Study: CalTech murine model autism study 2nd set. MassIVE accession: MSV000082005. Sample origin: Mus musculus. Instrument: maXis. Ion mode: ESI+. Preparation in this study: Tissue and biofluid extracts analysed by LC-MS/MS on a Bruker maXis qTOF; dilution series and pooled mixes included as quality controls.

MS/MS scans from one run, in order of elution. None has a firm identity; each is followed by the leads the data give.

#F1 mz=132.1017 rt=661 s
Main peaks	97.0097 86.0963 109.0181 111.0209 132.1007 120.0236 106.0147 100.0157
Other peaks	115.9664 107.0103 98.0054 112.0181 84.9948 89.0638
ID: Mass differences fit CH2O2 to 86.0963. Composition C6H14NO2+; not identified further. Much of the strong signal is not assigned to this ion.

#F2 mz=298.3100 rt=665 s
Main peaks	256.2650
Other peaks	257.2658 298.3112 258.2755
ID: C19H40NO+; most likely C19H39NO as [M+H]+. No structure assigned. Confidence 0.88.

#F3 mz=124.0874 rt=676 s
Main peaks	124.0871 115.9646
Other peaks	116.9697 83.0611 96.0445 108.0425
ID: Composition C6H10N3+; not identified further. This scan alone may not settle the call.

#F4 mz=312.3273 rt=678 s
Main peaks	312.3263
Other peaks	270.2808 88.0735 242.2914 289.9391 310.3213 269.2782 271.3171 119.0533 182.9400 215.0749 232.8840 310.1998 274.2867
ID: Mass differences fit C3H6 to 270.2808. Best ion formula, uncertain: C20H42NO+.

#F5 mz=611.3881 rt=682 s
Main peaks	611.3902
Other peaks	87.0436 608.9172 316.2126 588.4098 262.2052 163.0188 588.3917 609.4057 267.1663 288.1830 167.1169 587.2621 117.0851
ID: By mass alone: 87.0436 C4H7O2+. No confident formula. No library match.

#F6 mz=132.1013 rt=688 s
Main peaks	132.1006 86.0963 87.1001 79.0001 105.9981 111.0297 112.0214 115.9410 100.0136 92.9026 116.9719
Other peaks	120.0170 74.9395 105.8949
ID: Mass differences fit CH2O2 to 86.0963. By mass alone: 86.0963 C5H12N+. Often a marker: 86.0963 (leucine or isoleucine immonium); isomers are possible. No confident formula. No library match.

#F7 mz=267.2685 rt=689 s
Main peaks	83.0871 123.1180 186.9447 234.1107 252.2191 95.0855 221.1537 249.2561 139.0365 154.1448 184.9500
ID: Composition C18H35O+; not identified further. Much of the strong signal is not assigned to this ion.

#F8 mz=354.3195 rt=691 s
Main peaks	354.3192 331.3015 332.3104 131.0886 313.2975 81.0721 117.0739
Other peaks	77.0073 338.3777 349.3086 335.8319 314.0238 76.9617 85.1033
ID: No confident formula. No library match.

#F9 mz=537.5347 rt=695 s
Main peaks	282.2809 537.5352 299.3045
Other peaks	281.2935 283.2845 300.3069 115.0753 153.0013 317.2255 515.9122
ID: [M+H]+ of C34H68N2O2; a weak lead is N-[2-(hexadecanoylamino)ethyl]hexadecanamide, CCCCCCCCCCCCCCCC(=O)NCCNC(=O)CCCCCCCCCCCCCCC or something close to it. Class: Fatty Acyls. This scan alone may not settle the call. Confidence 0.65.
Possible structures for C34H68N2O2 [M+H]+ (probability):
N-[2-(hexadecanoylamino)ethyl]hexadecanamide, CCCCCCCCCCCCCCCC(=O)NCCNC(=O)CCCCCCCCCCCCCCC 0.65
none of these 0.35

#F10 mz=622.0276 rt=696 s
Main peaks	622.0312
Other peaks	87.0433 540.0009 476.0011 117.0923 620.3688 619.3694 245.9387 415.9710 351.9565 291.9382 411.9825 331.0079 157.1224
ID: By mass alone: 117.0923 C6H13O2+, 87.0433 C4H7O2+. No confident formula. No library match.

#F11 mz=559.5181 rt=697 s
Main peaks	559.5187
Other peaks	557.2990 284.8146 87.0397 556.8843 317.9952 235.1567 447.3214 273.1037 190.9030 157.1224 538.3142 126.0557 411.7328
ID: Composition C34H68N2NaO2+; not identified further. Another ion of the same compound would help confirm this.

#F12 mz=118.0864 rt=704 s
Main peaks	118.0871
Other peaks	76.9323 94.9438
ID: Best ion formula, uncertain: C5H12NO2+.

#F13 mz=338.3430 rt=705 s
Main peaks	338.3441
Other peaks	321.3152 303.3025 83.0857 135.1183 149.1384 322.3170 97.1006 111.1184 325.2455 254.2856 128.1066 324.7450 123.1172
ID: Mass differences fit NH3 to 321.3152. Likely the lipid FA 22:1 amide (C22H43NO, [M+H]+). Confidence 0.89.

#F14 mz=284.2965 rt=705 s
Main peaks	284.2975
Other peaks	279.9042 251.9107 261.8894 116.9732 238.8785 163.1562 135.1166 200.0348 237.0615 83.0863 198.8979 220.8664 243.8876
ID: Best ion formula, uncertain: C18H38NO+. This scan alone may not settle the call.

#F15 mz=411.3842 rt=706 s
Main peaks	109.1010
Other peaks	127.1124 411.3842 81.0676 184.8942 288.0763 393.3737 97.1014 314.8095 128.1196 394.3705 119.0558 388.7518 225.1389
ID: Best ion formula, uncertain: C26H51O3+. This scan alone may not settle the call. Confidence 0.89.
Possible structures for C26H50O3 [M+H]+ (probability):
4-(oxolan-2-yl)butan-2-yl octadecanoate, CCCCCCCCCCCCCCCCCC(=O)OC(C)CCC1CCCO1 0.04
octanoyl octadecanoate, CCCCCCCCCCCCCCCCCC(=O)OC(=O)CCCCCCC 0.03
6-(oxiran-2-yl)hexyl octadecanoate, CCCCCCCCCCCCCCCCCC(=O)OCCCCCCC1CO1 0.03
none of these 0.90

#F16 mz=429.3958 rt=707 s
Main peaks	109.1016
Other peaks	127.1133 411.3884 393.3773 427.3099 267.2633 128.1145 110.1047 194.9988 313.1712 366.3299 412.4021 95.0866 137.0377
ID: Best ion formula, uncertain: C26H53O4+. This scan alone may not settle the call. Confidence 0.82.

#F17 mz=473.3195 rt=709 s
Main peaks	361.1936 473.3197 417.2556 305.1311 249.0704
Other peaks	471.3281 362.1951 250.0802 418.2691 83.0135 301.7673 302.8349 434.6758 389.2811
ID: Mass differences fit C4H8 to 417.2556. C29H46O3P+; most likely C29H45O3P as [M+H]+. No structure assigned. Class: Benzene and substituted derivatives. Confidence 0.90.
Possible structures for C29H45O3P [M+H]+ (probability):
CC(C)(C)c1ccc(OP(C)(=O)Oc2ccc(C(C)(C)C)cc2C(C)(C)C)c(C(C)(C)C)c1 0.25
bis(2,4-ditert-butylphenyl) methyl phosphite, COP(Oc1ccc(C(C)(C)C)cc1C(C)(C)C)Oc1ccc(C(C)(C)C)cc1C(C)(C)C 0.14
Cc1cc(C(C)(C)C)c(OP(O)Oc2ccc(C(C)(C)C)cc2C(C)(C)C)c(C(C)(C)C)c1 0.11
none of these 0.50

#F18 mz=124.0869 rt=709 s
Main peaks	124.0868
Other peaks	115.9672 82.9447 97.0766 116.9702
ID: Mass differences fit HCN to 97.0766. C6H10N3+; most likely C6H9N3 as [M+H]+. No structure assigned.

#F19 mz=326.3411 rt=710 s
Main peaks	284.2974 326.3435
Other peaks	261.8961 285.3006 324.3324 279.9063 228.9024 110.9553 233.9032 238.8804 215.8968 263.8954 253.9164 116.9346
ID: Best ion formula, uncertain: C21H44NO+. Confidence 0.57.

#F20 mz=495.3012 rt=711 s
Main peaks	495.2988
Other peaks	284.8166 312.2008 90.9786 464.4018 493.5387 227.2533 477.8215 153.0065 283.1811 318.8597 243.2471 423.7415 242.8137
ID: Composition C29H45NaO3P+; not identified further. Another ion of the same compound would help confirm this.

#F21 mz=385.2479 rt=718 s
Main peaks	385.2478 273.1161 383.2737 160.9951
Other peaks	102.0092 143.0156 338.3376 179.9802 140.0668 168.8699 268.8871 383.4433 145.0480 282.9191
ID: Best ion formula, uncertain: C18H33N4O5+. This spectrum alone may not be enough to confirm it.

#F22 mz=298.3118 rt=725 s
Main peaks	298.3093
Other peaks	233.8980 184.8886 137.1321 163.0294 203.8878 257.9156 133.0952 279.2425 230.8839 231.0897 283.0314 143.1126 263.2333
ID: Best ion formula, uncertain: C19H40NO+. This scan alone may not settle the call.

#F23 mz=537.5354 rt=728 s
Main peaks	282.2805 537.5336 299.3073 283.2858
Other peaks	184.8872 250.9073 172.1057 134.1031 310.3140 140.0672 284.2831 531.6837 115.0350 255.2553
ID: Best ion formula, uncertain: C34H69N2O2+. Confidence 0.58.
Possible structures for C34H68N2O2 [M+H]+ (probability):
N-[2-(hexadecanoylamino)ethyl]hexadecanamide, CCCCCCCCCCCCCCCC(=O)NCCNC(=O)CCCCCCCCCCCCCCC 0.38
none of these 0.62

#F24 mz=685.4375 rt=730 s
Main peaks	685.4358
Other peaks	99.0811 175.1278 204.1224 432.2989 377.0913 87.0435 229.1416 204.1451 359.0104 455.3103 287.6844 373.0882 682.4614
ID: Best ion formula, uncertain: C42H63NaO4P+. Another ion of the same compound would help confirm this.

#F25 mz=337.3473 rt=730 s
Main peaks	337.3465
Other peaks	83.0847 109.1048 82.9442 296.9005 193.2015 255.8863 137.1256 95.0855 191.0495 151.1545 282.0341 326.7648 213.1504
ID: Best ion formula, uncertain: C23H45O+. Another ion of the same compound would help confirm this.

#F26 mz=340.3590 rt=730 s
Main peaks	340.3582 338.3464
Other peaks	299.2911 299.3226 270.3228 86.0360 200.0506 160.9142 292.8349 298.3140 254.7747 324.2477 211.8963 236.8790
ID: Mass differences fit C3H6 to 298.3140. Best ion formula, uncertain: C22H46NO+. This scan alone may not settle the call.

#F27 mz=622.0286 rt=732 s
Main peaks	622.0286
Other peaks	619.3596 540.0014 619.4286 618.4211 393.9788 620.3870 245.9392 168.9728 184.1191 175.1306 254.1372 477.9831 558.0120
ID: Mass differences fit CH2O2 + H2O to 558.0120. No confident formula. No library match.

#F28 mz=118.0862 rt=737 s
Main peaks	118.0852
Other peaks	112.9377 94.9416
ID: Best ion formula, uncertain: C5H12NO2+. This scan alone may not settle the call.

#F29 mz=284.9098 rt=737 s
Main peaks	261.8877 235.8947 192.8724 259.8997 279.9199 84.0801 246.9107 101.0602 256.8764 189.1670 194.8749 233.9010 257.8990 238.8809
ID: Mass differences fit HCN to 257.8990. By mass alone: 84.0801 C5H10N+. Often a marker: 84.0801 (lysine or pipecolate immonium); isomers are possible. No confident formula. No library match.
